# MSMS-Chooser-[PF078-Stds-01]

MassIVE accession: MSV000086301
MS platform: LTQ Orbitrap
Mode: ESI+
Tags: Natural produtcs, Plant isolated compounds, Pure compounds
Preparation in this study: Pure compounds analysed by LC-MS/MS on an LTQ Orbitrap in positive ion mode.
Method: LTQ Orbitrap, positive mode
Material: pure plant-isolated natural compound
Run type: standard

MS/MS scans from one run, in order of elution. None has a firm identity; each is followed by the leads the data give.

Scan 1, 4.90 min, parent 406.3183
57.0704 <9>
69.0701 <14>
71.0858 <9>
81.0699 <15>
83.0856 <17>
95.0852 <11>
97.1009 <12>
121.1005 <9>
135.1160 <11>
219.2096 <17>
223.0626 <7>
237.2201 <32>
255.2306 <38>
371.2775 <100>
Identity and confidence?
Small ions: 135.1160 C10H15+, 121.1005 C9H13+, 97.1009 C7H13+, 95.0852 C7H11+, 83.0856 C6H11+, 81.0699 C6H9+, 71.0858 C5H11+, 69.0701 C5H9+, 57.0704 C4H9+. Tentative formulas, best first: C21H44NO6+ (89% of fragment height). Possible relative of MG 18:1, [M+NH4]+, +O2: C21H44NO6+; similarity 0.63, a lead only.

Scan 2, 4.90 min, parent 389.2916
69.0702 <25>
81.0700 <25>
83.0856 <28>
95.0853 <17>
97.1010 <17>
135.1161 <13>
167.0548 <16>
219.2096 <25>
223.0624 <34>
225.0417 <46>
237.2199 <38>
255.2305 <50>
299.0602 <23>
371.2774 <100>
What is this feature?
Small ions: 135.1161 C10H15+, 97.1010 C7H13+, 95.0853 C7H11+, 83.0856 C6H11+, 81.0700 C6H9+, 69.0702 C5H9+.

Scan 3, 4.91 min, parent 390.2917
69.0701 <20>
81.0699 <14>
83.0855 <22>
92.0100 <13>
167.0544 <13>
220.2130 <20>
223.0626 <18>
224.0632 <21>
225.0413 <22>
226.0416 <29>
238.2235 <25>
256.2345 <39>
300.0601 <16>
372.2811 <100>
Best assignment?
Mass differences fit H2O to 372.2811. Small ions: 83.0855 C6H11+, 81.0699 C6H9+, 69.0701 C5H9+.

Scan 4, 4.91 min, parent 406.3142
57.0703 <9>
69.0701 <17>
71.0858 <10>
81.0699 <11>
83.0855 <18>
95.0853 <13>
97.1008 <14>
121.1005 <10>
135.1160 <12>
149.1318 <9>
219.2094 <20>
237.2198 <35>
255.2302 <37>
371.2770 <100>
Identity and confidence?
Mass differences fit H2O + NH3 to 371.2770. Small ions: 149.1318 C11H17+, 135.1160 C10H15+, 121.1005 C9H13+, 97.1008 C7H13+, 95.0853 C7H11+, 83.0855 C6H11+, 81.0699 C6H9+, 71.0858 C5H11+, 69.0701 C5H9+, 57.0703 C4H9+. Tentative formulas, best first: C21H44NO6+ (92% of fragment height). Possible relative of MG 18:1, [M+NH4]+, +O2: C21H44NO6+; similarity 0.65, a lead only.

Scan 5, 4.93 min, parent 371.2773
55.0548 <20> <C4H7+>
57.0340 <17> <C3H5O+>
57.0704 <15> <C4H9+>
67.0546 <21> <C5H7+>
69.0702 <38> <C5H9+>
81.0701 <30> <C6H9+>
83.0857 <33> <C6H11+>
95.0853 <25> <C7H11+>
97.1011 <28> <C7H13+>
121.1004 <22> <C9H13+>
135.1162 <17> <C10H15+>
237.2204 <26> <C16H29O+>
255.2310 <35> <C16H31O2+>
371.2776 <100> <precursor>
Identity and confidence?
Best ion formula, uncertain: C21H39O5+.

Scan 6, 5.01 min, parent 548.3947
92.0031 <11>
109.1010 <8> <C8H13+>
161.1318 <8> <C12H17+>
187.1480 <7> <C14H19+>
199.1483 <7> <C15H19+>
201.1639 <7> <C15H21+>
229.1945 <14> <C17H25+>
302.1676 <7>
353.2843 <12> <C25H37O+>
453.3339 <7> <C30H45O3+ (loss of C2H9NO3)>
474.5322 <7>
487.0414 <7>
513.3574 <100> <C32H49O5+ (loss of H2O + NH3)>
548.3939 <7> <precursor>
What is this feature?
Best ion formula, uncertain: C32H54NO6+.

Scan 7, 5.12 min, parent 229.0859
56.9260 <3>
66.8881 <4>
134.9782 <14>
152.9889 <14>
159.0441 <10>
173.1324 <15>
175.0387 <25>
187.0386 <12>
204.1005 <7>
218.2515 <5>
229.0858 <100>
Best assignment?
Best ion formula, uncertain: C14H13O3+.

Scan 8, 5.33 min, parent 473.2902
56.9326 <4>
96.0952 <5>
117.0333 <6> <C8H5O+>
118.0018 <5>
145.0282 <47> <C9H5O2+>
177.0542 <100> <C10H9O3+>
193.0311 <6>
348.7307 <5>
What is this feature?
C28H41O6+; most likely C28H40O6 as [M+H]+. No structure assigned.
Possible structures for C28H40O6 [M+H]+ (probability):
0.17 COc1cc(C=CC(=O)OCCCCCC=CCC=CCCCCCCCC(=O)O)ccc1O (in silico)
0.83 other

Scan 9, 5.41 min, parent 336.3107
57.0705 <24> <C4H9+>
71.0860 <30> <C5H11+>
85.1014 <9> <C6H13+>
89.0600 <100>
102.9764 <6>
133.0856 <13>
151.0963 <55> <C6H15O4+>
319.2838 <46> <C18H39O4+ (loss of NH3)>
What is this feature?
[M+NH4]+ of C18H38O4; probably Triethylene Glycol Monododecyl Ether, CCCCCCCCCCCCOCCOCCOCCO or a near isomer. Class: Organooxygen compounds.
Possible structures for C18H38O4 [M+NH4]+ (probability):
0.78 Triethylene Glycol Monododecyl Ether, CCCCCCCCCCCCOCCOCCOCCO
0.03 2-[2-[2-(10-methylundecoxy)ethoxy]ethoxy]ethanol, CC(C)CCCCCCCCCOCCOCCOCCO
0.19 other

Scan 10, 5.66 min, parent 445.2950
57.0723 <6>
62.9095 <6>
87.0871 <6>
92.0049 <12>
119.0493 <12> <C8H7O+>
147.0439 <100> <C9H7O2+>
154.0695 <6>
164.8099 <6>
Best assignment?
Best ion formula, uncertain: C27H41O5+.

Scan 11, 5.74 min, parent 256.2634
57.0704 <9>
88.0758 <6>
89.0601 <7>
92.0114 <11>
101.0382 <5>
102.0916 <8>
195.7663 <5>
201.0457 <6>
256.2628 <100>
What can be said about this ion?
C16H34NO+; most likely C16H33NO as [M+H]+. No structure assigned.

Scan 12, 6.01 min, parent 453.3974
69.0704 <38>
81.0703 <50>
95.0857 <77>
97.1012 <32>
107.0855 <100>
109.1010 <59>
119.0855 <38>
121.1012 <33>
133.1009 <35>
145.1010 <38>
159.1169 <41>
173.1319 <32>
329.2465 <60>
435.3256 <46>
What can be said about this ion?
Small ions: 173.1319 C13H17+, 159.1169 C12H15+, 145.1010 C11H13+, 133.1009 C10H13+, 121.1012 C9H13+, 119.0855 C9H11+, 109.1010 C8H13+, 107.0855 C8H11+, 97.1012 C7H13+, 95.0857 C7H11+, 81.0703 C6H9+, 69.0704 C5H9+.

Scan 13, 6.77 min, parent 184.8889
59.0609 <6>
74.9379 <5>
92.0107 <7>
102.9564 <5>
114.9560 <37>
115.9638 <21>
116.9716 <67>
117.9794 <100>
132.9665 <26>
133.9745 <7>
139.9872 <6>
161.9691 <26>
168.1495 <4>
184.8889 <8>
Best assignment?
Reads as inorganic or metal-containing ion.

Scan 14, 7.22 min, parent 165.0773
56.0501 <10> <C3H6N+>
81.0452 <13> <C4H5N2+ (loss of C3H4N2O)>
83.0244 <100> <C3H3N2O+ (loss of C4H6N2)>
83.0608 <41> <C4H7N2+ (loss of C3H2N2O)>
97.0764 <11> <C5H9N2+ (loss of C2N2O)>
107.0603 <15> <C6H7N2+ (loss of CH2N2O)>
111.0915 <11>
122.0713 <35> <C6H8N3+ (loss of HNCO)>
123.0791 <19> <C6H9N3+•>
124.0503 <21> <C5H6N3O+ (loss of C2H3N)>
124.0870 <75>
125.0949 <11>
148.0867 <30>
165.0774 <16> <precursor>
Which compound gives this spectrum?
Best ion formula, uncertain: C7H9N4O+.

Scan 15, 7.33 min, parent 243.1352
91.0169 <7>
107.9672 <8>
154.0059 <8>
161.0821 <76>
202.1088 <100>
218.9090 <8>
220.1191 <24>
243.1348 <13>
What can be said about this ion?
No annotation.

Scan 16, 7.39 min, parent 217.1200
110.0717 <43> <C5H8N3+>
112.0904 <40>
117.9887 <48>
132.0865 <48>
135.0661 <77> <C6H7N4+ (loss of C4H6N2)>
146.8579 <41>
149.0824 <42> <C7H9N4+ (loss of C3H4N2)>
175.0974 <98> <C9H11N4+ (loss of CH2N2)>
176.0929 <84> <C8H10N5+ (loss of C2H3N)>
217.1207 <100> <precursor>
Identity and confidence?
Composition C10H13N6+; not identified further. A better scan would help confirm this.

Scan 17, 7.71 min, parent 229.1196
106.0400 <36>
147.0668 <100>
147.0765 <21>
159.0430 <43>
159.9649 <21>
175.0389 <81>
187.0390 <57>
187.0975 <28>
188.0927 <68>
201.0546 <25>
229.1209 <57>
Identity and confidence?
Composition C11H13N6+; not identified further.

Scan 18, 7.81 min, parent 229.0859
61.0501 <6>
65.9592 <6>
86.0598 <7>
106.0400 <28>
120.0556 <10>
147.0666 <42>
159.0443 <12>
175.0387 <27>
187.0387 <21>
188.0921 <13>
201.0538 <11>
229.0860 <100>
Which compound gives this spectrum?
Best ion formula, uncertain: C14H13O3+.

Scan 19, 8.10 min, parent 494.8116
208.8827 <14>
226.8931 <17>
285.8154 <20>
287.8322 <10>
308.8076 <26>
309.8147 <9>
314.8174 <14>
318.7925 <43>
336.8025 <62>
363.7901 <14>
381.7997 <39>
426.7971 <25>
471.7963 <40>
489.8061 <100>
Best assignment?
Reads as inorganic or metal-containing ion.

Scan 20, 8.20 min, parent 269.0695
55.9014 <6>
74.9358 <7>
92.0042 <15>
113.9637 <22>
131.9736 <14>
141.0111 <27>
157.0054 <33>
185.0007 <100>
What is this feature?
Reads as calcium adduct ion (CaC9H18O5Na+).

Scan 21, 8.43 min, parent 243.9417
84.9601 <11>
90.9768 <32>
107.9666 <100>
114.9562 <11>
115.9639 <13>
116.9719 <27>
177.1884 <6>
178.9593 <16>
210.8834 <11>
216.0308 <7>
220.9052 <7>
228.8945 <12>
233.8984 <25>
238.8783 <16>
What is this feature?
Reads as inorganic or metal-containing ion.

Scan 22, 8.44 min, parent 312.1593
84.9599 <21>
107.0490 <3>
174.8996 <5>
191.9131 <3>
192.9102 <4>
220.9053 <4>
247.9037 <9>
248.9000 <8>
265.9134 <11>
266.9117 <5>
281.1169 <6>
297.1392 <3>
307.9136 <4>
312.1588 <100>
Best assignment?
Best ion formula, uncertain: C19H22NO3+.

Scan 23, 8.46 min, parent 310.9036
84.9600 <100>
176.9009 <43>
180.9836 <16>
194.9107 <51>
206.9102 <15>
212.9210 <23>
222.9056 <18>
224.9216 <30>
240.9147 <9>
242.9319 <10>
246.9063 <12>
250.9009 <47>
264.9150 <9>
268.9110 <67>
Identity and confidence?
Reads as inorganic or metal-containing ion.

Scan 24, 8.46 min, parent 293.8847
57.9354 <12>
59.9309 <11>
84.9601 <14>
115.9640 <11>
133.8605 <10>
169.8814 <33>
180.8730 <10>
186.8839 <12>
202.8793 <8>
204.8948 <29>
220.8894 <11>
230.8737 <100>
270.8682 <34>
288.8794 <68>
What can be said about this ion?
Reads as inorganic or metal-containing ion.
